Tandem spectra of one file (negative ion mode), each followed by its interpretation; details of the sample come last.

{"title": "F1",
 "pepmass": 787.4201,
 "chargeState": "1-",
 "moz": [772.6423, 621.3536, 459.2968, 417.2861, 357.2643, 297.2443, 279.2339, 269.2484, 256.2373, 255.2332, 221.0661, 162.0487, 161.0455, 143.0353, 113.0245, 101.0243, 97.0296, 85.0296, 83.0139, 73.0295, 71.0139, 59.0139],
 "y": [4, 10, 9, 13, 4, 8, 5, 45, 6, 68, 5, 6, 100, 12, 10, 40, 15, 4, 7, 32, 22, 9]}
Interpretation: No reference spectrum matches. No confident formula. Elutes at 13.1 min. Collision energy 30.

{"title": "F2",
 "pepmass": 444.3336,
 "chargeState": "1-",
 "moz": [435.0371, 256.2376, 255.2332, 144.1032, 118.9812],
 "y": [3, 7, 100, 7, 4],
 "label": ["", "", "C16H31O2-", "C7H14NO2-", ""]}
Interpretation: Likely formula C23H45NO4 ([M+HCOO]-, ion C24H46NO6-). Likely class: Fatty Acyls. Confidence 0.84. Elutes at 13.1 min. Collision energy 30.

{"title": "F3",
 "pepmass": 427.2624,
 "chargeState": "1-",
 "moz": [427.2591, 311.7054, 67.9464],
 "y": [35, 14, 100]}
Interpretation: Ion formula C24H40ClO4-; adduct and structure open. A better scan would help confirm this. Much of the strong signal is not assigned to this ion. Elutes at 13.0 min. Collision energy 30.

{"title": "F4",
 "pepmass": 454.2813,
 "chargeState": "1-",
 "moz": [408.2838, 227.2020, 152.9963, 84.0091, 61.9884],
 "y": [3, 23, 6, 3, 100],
 "label": ["", "C14H27O2-", "", "", ""]}
Interpretation: Tentative composition C24H40NO7-. A better scan would help confirm this. Confidence 0.80. Elutes at 13.0 min. Collision energy 30.

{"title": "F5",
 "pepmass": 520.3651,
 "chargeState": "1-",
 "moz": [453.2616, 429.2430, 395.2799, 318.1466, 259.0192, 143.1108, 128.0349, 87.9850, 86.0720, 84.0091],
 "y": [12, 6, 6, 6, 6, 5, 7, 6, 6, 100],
 "label": ["", "", "C23H39O5-", "", "", "", "C5H6NO3-", "", "", "C3H2NO2-"]}
Interpretation: Tentative composition C30H50NO6-. Confidence 0.51. Elutes at 13.0 min. Collision energy 30.

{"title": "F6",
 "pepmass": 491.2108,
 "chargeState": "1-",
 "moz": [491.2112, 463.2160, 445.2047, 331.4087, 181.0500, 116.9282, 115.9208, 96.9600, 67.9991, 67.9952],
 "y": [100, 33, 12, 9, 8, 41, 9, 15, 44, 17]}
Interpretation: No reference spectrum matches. No confident formula. Precursor loses CO to 463.2160. The spectrum may be mixed. Elutes at 13.0 min. Collision energy 30.

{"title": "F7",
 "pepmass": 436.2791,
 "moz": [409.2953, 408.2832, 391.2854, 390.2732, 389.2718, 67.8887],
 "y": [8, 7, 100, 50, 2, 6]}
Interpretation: Ion formula C25H39O6-; adduct and structure open. What was isolated is the M+1 isotope of that ion. Confidence 0.98. Elutes at 13.1 min. Collision energy 30.

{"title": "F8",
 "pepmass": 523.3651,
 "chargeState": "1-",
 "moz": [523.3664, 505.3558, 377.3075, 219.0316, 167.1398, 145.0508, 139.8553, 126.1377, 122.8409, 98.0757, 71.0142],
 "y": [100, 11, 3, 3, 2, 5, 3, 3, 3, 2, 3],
 "label": ["C30H51O7- (precursor)", "C30H49O6- (H2O lost)", "C24H41O3-", "", "", "C6H9O4-", "", "", "", "", "C3H3O2-"]}
Interpretation: Tentative composition C30H51O7-. Confidence 0.83. Elutes at 13.0 min. Collision energy 30.

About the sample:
Mass spectrometer: Thermo Scientific Q Exactive Plus
